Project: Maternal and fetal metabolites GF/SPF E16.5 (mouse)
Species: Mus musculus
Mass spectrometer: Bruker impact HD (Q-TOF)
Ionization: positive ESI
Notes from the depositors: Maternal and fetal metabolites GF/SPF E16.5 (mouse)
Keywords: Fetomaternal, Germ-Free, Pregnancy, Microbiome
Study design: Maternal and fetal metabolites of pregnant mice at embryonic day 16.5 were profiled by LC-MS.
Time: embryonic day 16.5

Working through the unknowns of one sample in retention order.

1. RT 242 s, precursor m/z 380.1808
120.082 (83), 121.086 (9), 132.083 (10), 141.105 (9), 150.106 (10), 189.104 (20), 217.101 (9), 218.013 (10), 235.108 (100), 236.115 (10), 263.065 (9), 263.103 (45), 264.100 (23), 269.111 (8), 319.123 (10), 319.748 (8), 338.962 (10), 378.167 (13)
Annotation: Ion formula probably C18H26N3O6+. Confidence 0.58.
Fragment ions: 217.101 C17H13+; 235.108 C12H15N2O3+; 263.065 C12H11N2O5+; 263.103 C13H15N2O4+; 264.100 C14H16O5+•
Candidates, with the chance of each: Asp-Phe-Val, CC(C)C(NC(=O)C(Cc1ccccc1)NC(=O)C(N)CC(=O)O)C(=O)O as [M+H]+ (0.22); CC(C)(C)OC(=O)NC(Cc1ccccc1)C(=O)ON1C(=O)CCC1=O as [M+NH4]+ (0.12); Phe-Asp-Val, CC(C)C(NC(=O)C(CC(=O)O)NC(=O)C(N)Cc1ccccc1)C(=O)O as [M+H]+ (0.05); CC(C)C(NC(=O)C(Cc1ccccc1)NC(=O)C(CO)NC=O)C(=O)O as [M+H]+ (in silico) (0.03); other (0.58)

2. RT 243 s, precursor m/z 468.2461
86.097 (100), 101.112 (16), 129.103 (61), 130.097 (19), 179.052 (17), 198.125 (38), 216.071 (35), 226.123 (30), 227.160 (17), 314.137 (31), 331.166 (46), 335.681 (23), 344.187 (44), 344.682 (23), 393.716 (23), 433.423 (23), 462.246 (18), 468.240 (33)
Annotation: Fragments with one fitting formula: 130.097 C5H12N3O+, 86.097 C5H12N+. Possible markers: 86.097 (leucine or isoleucine immonium).

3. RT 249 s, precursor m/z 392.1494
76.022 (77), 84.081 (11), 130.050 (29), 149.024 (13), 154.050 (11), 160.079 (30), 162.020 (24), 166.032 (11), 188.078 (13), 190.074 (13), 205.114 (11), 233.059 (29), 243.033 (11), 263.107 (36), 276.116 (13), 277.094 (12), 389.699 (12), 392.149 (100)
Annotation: Candidate ion formulas, none certain: C15H26N3O7S+ (77% of fragment height). Losses from the precursor: C5H7NO3 to 263.107. Fragments with one fitting formula: 130.050 C5H8NO3+, 84.081 C5H10N+.

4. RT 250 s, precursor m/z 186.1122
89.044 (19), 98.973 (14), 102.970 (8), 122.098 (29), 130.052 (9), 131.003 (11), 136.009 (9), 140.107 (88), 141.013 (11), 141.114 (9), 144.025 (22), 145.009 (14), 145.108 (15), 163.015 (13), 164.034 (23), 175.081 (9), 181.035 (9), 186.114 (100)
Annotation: Losses from the precursor: CH2O2 to 140.107. Fragments with one fitting formula: 145.108 C5H13N4O+, 140.107 C8H14NO+.

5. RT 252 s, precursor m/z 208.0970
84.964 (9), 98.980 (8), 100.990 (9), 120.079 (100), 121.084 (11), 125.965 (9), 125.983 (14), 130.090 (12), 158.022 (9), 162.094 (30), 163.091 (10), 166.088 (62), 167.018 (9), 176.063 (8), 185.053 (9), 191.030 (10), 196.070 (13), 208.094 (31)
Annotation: Ion formula C11H14NO3+; adduct and structure open.

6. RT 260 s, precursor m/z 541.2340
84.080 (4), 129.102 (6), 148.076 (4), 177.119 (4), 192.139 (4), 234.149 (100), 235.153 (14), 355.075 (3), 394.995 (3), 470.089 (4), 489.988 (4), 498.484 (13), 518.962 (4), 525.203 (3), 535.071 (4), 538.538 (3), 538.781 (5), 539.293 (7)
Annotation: Candidate ion formulas, none certain: C32H33N2O6+ (47% of fragment height). Fragments with one fitting formula: 129.102 C6H13N2O+.

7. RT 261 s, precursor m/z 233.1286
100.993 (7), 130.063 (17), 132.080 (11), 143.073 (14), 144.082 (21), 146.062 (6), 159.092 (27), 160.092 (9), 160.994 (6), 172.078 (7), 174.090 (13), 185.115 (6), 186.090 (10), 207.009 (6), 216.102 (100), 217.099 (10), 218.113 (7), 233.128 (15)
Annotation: [M+H]+ of C13H16N2O2; best candidate, uncertain: Tryptophan ethyl ester, CCOC(=O)C(N)Cc1c[nH]c2ccccc12. The call may need more than this one scan. Confidence 0.58.
Fragment ions: 132.080 C9H10N+; 143.073 C10H9N+•; 159.092 C10H11N2+ loss of C3H6O2; 216.102 C13H14NO2+ loss of NH3; 233.128 C13H17N2O2+ precursor
Candidates for C13H16N2O2 [M+H]+, with the chance of each: Tryptophan ethyl ester, CCOC(=O)C(N)Cc1c[nH]c2ccccc12 (0.58); other (0.42)

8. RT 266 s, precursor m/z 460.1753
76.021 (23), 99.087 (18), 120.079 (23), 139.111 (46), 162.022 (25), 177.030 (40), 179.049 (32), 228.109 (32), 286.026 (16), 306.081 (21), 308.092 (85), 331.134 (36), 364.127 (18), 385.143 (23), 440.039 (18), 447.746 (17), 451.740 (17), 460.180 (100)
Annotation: Losses from the precursor: C2H5NO2 to 385.143, C5H7NO3 to 331.134.

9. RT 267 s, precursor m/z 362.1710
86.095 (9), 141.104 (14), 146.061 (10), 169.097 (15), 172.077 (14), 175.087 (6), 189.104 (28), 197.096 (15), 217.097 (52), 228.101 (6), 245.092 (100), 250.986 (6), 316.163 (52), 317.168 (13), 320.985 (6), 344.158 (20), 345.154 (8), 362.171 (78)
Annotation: Ion C18H24N3O5+, likely [M+H]+ of C18H23N3O5; structure open. Confidence 0.84.
Fragment ions: 169.097 C8H13N2O2+; 175.087 C10H11N2O+; 197.096 C14H13O+; 217.097 C12H13N2O2+; 228.101 C14H14NO2+; 245.092 C13H13N2O3+; 362.171 C18H24N3O5+ precursor

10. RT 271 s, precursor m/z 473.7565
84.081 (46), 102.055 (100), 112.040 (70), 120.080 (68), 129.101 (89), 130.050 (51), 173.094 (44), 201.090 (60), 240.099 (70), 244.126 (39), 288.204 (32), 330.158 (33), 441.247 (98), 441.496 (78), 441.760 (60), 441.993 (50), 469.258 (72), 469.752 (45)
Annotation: Fragments with one fitting formula: 130.050 C5H8NO3+, 120.080 C8H10N+, 112.040 C5H6NO2+, 102.055 C4H8NO2+, 84.081 C5H10N+. Possible markers: 120.080 (phenylalanine immonium), 84.081 (lysine or pipecolate immonium).

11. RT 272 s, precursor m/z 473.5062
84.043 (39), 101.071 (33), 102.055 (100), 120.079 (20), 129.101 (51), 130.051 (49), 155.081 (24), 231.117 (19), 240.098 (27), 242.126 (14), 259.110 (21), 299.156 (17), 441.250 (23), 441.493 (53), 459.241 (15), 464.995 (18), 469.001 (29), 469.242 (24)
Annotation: Fragments with one fitting formula: 102.055 C4H8NO2+, 101.071 C4H9N2O+.

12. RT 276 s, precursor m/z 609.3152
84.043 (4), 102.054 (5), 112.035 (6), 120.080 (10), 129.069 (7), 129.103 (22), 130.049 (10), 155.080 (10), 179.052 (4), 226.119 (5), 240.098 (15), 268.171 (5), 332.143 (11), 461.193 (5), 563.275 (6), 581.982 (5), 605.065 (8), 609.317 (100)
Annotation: Losses from the precursor: C2H6O to 563.275. Fragments with one fitting formula: 129.103 C6H13N2O+, 120.080 C8H10N+. Possible markers: 120.080 (phenylalanine immonium).

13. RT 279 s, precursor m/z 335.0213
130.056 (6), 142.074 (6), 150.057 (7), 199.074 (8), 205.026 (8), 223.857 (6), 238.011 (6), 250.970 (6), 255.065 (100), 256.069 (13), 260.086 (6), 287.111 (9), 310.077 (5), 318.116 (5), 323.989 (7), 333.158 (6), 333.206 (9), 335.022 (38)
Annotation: Ion C15H11O7S+, likely [M+H]+ of C15H10O7S; structure open. This scan alone may not settle the call. Confidence 0.71.
Fragment ions: 255.065 C15H11O4+ loss of SO3; 335.022 C15H11O7S+ precursor

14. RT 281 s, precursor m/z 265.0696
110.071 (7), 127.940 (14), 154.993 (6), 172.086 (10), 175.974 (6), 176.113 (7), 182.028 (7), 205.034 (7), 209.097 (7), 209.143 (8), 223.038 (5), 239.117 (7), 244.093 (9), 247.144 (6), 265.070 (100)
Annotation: Ion formula probably C12H10N4NaO2+. This ion alone may not settle the call.

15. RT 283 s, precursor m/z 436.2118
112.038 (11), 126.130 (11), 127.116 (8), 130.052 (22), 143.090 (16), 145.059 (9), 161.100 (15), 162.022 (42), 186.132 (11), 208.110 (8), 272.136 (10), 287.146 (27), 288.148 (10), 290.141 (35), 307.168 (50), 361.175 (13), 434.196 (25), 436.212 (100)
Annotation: Likely Glutamyl-S-(C8H17O)-cysteinylglycine, CCCCCCCC(O)SCC(NC(=O)CCC(N)C(=O)O)C(=O)NCC(=O)O or a close isomer (C18H33N3O7S, [M+H]+). Likely class: Carboxylic acids and derivatives. Confidence 0.74.
Fragment ions: 130.052 C8H6N2+•; 161.100 C8H17OS+; 162.022 C5H8NO3S+; 186.132 C10H20NS+; 208.110 C7H18N3O2S+; 272.136 C12H20N2O5+•; 287.146 C16H21N3S+•; 290.141 C13H24NO4S+; 307.168 C13H27N2O4S+; 436.212 C18H34N3O7S+ precursor
Candidates for C18H33N3O7S [M+H]+, with the chance of each: CCC(O)CCCCCSCC(NC(=O)CCC(N)C(=O)O)C(=O)NCC(=O)O (in silico) (0.06); NC(CCC(=O)NC(CSCCCCCCCCO)C(=O)NCC(=O)O)C(=O)O (in silico) (0.05); Glutamyl-S-(C8H17O)-cysteinylglycine, CCCCCCCC(O)SCC(NC(=O)CCC(N)C(=O)O)C(=O)NCC(=O)O (0.04); other (0.85)

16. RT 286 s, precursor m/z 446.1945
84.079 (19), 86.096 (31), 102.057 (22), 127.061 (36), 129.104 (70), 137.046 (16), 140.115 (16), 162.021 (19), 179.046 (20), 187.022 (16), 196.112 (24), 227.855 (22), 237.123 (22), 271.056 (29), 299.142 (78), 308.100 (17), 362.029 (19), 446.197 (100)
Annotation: Fragments with one fitting formula: 86.096 C5H12N+. Possible markers: 86.096 (leucine or isoleucine immonium).

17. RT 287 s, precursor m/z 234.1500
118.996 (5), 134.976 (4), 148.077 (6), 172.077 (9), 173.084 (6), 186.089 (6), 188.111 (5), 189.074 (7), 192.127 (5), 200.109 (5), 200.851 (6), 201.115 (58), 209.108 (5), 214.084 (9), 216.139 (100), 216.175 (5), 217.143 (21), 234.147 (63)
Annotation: Candidate ion formulas, none certain: C14H20NO2+ (37% of fragment height). The first would be C14H19NO2 as [M+H]+. If C14H20NO2+: assigned ions: 216.139 C14H18NO+, 172.077 C11H10NO+, 148.077 C9H10NO+. Losses from the precursor: H2O to 216.139.

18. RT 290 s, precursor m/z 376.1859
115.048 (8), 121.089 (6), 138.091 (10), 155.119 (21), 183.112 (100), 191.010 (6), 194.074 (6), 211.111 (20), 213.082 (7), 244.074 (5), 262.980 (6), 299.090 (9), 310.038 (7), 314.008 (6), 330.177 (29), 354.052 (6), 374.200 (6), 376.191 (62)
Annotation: Fragments with one fitting formula: 155.119 C8H15N2O+, 138.091 C8H12NO+.

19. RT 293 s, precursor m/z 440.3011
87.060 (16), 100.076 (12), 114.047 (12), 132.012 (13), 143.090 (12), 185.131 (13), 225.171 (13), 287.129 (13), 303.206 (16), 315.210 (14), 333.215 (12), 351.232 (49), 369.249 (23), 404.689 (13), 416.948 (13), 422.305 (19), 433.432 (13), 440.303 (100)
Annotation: Ion formula probably C24H42NO6+.

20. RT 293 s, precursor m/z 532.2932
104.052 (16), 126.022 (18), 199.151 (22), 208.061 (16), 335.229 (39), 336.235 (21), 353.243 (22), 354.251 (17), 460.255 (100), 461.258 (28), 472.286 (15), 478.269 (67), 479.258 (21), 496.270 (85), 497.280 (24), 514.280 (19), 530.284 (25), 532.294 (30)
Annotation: Ion formula C26H46NO8S+; adduct and structure open. This scan alone may not settle the call.

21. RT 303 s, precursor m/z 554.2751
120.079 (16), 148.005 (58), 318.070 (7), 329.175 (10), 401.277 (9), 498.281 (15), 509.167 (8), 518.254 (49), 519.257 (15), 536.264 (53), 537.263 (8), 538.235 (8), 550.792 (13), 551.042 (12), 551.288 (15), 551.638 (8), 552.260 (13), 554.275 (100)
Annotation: Ion C26H45NNaO8S+, likely [M+Na]+ of C26H45NO8S; structure open.

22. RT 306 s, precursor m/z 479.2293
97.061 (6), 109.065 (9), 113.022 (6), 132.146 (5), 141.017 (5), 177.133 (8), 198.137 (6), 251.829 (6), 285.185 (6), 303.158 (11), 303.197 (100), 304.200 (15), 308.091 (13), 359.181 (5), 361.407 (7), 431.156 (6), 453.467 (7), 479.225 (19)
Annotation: Losses from the precursor: C6H8O6 to 303.197. Fragments with one fitting formula: 109.065 C7H9O+.

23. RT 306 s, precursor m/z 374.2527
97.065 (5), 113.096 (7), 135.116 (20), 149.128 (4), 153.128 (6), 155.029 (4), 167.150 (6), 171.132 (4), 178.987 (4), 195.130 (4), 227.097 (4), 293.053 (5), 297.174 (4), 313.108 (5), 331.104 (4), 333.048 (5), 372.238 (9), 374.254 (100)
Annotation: Candidate ion formulas, none certain: C19H36NO6+ (33% of fragment height). Fragments with one fitting formula: 153.128 C10H17O+, 149.128 C6H17N2O2+, 135.116 C10H15+, 113.096 C7H13O+, 97.065 C6H9O+.

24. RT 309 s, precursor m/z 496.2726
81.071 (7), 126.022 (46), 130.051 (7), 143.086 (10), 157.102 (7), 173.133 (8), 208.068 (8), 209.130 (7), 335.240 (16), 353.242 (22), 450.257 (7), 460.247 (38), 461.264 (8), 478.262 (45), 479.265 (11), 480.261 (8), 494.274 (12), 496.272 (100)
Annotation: Ion formula C26H42NO6S+; adduct and structure open.

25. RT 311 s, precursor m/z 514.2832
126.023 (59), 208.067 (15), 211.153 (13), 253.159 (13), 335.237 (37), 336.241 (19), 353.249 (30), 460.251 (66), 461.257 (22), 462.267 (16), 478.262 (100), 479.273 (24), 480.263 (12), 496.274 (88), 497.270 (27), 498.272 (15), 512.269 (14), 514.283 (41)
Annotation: Ion C26H44NO7S+, likely [M+H]+ of C26H43NO7S; structure open. Likely class: Steroids and steroid derivatives. Confidence 0.82.
Fragment ions: 253.159 C18H21O+; 335.237 C24H31O+; 353.249 C24H33O2+; 460.251 C26H38NO4S+ loss of 3 H2O; 478.262 C26H40NO5S+ loss of 2 H2O; 496.274 C26H42NO6S+ loss of H2O; 514.283 C26H44NO7S+ precursor
Candidates for C26H43NO7S [M+H]+, with the chance of each: CC(CCC(=O)NCCS(=O)(=O)O)C1CCC2C3C(=O)C(O)C4CC(O)CCC4(C)C3CCC12C (in silico) (0.11); 7-oxo-taurodeoxycholate, CC(CCC(=O)NCCS(=O)(=O)O)C1CCC2C3C(=O)CC4CC(O)CCC4(C)C3CC(O)C12C (0.09); other (0.80)
